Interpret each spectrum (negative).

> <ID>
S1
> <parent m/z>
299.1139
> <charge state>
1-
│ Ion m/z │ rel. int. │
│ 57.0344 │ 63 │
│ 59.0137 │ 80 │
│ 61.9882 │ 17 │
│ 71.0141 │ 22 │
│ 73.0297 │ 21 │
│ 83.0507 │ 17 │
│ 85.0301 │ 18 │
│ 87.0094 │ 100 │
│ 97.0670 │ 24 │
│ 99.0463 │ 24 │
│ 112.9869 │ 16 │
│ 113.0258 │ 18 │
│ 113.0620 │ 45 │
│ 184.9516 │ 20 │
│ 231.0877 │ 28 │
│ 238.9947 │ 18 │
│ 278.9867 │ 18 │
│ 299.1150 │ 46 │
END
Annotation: Best ion formula, uncertain: C14H19O7-. (p = 0.84). It comes off at 13.5 min. Energy setting: 30.
Fragment ions: m/z 57.0344 C3H5O- | m/z 59.0137 C2H3O2- | m/z 71.0141 C3H3O2- | m/z 73.0297 C3H5O2- | m/z 83.0507 C5H7O- | m/z 85.0301 C4H5O2- | m/z 87.0094 C3H3O3- | m/z 231.0877 C10H15O6- (loss of C4H4O) | m/z 299.1150 C14H19O7- (precursor)

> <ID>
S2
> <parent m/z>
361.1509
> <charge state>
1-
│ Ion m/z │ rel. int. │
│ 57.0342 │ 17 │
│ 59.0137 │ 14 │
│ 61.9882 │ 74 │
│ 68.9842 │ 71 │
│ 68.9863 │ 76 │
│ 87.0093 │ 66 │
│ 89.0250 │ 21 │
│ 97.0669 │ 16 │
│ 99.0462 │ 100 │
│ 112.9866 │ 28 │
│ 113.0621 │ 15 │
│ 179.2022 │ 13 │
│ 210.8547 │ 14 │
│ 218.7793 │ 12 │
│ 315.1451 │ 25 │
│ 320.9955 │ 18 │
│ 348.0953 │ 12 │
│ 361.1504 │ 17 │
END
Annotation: Mass differences fit CH2O2 to 315.1451. Low-mass fragments fit 89.0250 C3H5O3-, 87.0093 C3H3O3-, 59.0137 C2H3O2-, 57.0342 C3H5O-. It comes off at 13.7 min. Energy setting: 30.

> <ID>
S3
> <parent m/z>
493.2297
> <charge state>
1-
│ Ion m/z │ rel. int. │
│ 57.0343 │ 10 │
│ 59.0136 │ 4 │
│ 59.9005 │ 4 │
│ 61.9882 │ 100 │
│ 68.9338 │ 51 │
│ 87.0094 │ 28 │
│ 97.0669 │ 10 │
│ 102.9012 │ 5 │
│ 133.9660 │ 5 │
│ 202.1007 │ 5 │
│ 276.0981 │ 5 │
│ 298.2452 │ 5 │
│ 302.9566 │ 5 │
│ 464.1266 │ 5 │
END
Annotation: Low-mass fragments fit 87.0094 C3H3O3-, 57.0343 C3H5O-. It comes off at 13.7 min. Energy setting: 30.

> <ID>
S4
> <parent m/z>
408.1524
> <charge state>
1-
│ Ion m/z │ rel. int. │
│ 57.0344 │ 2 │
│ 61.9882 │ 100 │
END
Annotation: Formula candidates: C16H26NO11- (score 0.38, explains 65%). It comes off at 13.6 min. Energy setting: 30.

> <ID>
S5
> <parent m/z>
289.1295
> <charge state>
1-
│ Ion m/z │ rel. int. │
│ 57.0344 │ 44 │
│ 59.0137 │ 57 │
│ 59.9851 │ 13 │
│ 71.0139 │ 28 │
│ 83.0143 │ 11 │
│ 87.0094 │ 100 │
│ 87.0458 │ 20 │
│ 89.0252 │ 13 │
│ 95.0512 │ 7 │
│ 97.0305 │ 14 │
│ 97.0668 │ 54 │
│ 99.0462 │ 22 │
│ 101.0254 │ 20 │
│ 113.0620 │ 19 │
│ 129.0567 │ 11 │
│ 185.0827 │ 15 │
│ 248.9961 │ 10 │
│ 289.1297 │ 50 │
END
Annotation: Best ion formula, uncertain: C13H21O7-. (p = 0.72). It comes off at 13.6 min. Energy setting: 30.
Fragment ions: m/z 57.0344 C3H5O- | m/z 59.0137 C2H3O2- | m/z 71.0139 C3H3O2- | m/z 83.0143 C4H3O2- | m/z 87.0094 C3H3O3- | m/z 87.0458 C4H7O2- | m/z 89.0252 C3H5O3- | m/z 95.0512 C6H7O- | m/z 97.0305 C5H5O2- | m/z 97.0668 C6H9O- | m/z 99.0462 C5H7O2- | m/z 101.0254 C4H5O3- | m/z 129.0567 C6H9O3- | m/z 185.0827 C9H13O4- | m/z 289.1297 C13H21O7- (precursor)

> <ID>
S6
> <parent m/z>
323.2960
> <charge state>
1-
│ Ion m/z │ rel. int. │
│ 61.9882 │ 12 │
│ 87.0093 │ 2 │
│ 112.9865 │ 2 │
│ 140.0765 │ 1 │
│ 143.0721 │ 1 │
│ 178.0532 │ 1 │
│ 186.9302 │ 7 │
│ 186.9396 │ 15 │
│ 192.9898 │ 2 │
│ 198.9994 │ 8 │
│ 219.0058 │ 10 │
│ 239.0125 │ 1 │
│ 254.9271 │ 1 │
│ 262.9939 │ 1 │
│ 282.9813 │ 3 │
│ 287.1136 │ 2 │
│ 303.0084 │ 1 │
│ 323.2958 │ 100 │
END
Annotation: Best ion formula, uncertain: C21H39O2-. Another ion of the same compound would help confirm this. The spectrum may be mixed. It comes off at 13.5 min. Energy setting: 30.

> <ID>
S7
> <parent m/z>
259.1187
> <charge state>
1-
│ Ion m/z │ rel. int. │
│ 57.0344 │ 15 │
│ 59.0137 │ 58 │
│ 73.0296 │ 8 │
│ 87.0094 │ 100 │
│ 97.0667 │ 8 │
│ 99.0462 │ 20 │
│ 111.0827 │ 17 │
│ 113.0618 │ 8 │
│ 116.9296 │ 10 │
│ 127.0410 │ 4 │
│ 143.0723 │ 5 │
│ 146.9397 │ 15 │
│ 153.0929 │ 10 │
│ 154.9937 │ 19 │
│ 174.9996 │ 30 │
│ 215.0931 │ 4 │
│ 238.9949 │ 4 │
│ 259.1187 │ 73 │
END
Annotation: Best ion formula, uncertain: C12H19O6-. (p = 0.82). It comes off at 13.8 min. Energy setting: 30.
Fragment ions: m/z 57.0344 C3H5O- | m/z 59.0137 C2H3O2- | m/z 73.0296 C3H5O2- | m/z 87.0094 C3H3O3- | m/z 97.0667 C6H9O- | m/z 99.0462 C5H7O2- | m/z 113.0618 C6H9O2- | m/z 127.0410 C6H7O3- | m/z 143.0723 C7H11O3- | m/z 153.0929 C9H13O2- | m/z 215.0931 C10H15O5- (loss of C2H4O) | m/z 259.1187 C12H19O6- (precursor)

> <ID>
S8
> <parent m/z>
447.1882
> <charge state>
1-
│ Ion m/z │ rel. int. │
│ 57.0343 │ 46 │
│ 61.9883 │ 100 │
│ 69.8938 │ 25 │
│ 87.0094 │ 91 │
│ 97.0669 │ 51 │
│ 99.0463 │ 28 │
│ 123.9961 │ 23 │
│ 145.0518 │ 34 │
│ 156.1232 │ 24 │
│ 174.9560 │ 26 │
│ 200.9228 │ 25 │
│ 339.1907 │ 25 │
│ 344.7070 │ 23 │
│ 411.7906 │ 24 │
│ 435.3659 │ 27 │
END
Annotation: Low-mass fragments fit 87.0094 C3H3O3-, 57.0343 C3H5O-. The spectrum may be mixed. It comes off at 13.5 min. Energy setting: 30.

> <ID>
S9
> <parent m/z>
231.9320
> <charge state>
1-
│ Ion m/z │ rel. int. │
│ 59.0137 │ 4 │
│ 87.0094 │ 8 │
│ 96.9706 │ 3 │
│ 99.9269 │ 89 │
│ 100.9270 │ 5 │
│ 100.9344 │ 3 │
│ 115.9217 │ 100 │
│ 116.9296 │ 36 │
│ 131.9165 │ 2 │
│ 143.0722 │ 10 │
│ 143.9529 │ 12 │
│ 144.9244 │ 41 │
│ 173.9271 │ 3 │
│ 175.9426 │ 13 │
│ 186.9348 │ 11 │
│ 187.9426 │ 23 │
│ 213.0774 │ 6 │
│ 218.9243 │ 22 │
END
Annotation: Reads as inorganic or metal-containing ion. (p = 0.80). It comes off at 13.6 min. Energy setting: 30.

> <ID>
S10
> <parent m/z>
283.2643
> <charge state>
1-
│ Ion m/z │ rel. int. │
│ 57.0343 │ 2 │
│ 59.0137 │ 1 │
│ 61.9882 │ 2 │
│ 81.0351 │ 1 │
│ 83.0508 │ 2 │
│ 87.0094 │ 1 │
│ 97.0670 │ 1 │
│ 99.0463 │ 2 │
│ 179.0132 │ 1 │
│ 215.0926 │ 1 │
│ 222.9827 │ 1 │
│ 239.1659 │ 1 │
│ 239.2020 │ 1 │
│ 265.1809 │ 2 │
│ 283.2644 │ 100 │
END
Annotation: Composition C18H35O2-; not identified further. This scan alone may not settle the call. It comes off at 13.5 min. Energy setting: 30.

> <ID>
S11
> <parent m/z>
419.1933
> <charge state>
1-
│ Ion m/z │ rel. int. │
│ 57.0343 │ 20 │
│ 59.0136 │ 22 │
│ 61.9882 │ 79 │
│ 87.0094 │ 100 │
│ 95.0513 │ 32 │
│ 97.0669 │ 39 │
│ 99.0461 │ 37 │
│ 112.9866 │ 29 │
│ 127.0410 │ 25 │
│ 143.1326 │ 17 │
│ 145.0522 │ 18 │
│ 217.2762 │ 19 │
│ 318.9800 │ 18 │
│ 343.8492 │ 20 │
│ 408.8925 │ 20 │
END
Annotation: Likely magnesium adduct ion: MgC18H34NO6Cl-. (p = 0.55). It comes off at 13.8 min. Energy setting: 30.

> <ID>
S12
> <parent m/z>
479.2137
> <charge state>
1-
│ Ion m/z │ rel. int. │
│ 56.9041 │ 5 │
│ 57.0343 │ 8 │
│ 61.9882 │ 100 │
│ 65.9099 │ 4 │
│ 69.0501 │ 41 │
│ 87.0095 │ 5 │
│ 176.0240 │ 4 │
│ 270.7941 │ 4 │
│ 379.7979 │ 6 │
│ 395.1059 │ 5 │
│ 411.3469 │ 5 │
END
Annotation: Low-mass fragments fit 87.0095 C3H3O3-, 57.0343 C3H5O-. It comes off at 13.7 min. Energy setting: 30.

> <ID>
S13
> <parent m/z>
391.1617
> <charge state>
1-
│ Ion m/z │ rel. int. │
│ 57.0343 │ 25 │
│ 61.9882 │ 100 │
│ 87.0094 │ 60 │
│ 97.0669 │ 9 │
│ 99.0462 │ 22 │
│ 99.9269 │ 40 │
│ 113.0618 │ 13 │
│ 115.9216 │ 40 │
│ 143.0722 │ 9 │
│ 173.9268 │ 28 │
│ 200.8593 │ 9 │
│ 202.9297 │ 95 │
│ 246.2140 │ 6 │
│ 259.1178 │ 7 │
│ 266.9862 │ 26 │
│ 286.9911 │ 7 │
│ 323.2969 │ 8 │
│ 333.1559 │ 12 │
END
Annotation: Low-mass fragments fit 143.0722 C7H11O3-, 87.0094 C3H3O3-, 57.0343 C3H5O-. It comes off at 13.7 min. Energy setting: 30.

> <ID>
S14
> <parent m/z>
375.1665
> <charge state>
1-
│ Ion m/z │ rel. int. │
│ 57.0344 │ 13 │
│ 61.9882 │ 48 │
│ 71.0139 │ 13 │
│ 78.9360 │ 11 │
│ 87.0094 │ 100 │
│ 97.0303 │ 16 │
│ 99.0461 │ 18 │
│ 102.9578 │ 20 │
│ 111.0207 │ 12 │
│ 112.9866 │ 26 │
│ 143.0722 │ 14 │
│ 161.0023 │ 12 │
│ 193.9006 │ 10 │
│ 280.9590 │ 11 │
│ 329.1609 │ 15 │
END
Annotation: Mass differences fit CH2O2 to 329.1609. Low-mass fragments fit 143.0722 C7H11O3-, 97.0303 C5H5O2-, 87.0094 C3H3O3-, 71.0139 C3H3O2-, 57.0344 C3H5O-. Formula candidates: C18H23N4O5- (score 0.08, explains 59%). It comes off at 13.5 min. Energy setting: 30.

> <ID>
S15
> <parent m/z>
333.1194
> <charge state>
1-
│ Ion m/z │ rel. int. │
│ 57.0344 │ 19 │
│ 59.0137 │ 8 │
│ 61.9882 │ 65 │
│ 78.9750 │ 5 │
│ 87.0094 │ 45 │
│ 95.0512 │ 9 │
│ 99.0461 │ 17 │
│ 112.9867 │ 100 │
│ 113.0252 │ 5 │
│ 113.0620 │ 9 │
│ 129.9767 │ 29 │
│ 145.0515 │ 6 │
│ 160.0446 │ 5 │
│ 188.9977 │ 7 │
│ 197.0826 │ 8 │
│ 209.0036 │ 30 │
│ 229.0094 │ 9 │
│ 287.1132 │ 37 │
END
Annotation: Composition C14H21O9-; not identified further. Another ion of the same compound would help confirm this. The spectrum may be mixed. It comes off at 13.7 min. Energy setting: 30.

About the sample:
Species: Homo sapiens
Mass spectrometer: Thermo Q Exactive Orbitrap
Study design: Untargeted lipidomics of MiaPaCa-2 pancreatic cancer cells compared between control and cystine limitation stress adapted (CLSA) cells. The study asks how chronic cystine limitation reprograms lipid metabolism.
Sample metadata: extract: methanol/MTBE/water lipid extraction (upper MTBE phase); strain: MiaPaCa-2; material: pancreatic cancer cells; chromatography: Reversed phase; Cadenza CD-C18 HPLC column (3.0 μm) 2.0 mm i.d. x 150 mm length (Imtakt, CD025)
Study: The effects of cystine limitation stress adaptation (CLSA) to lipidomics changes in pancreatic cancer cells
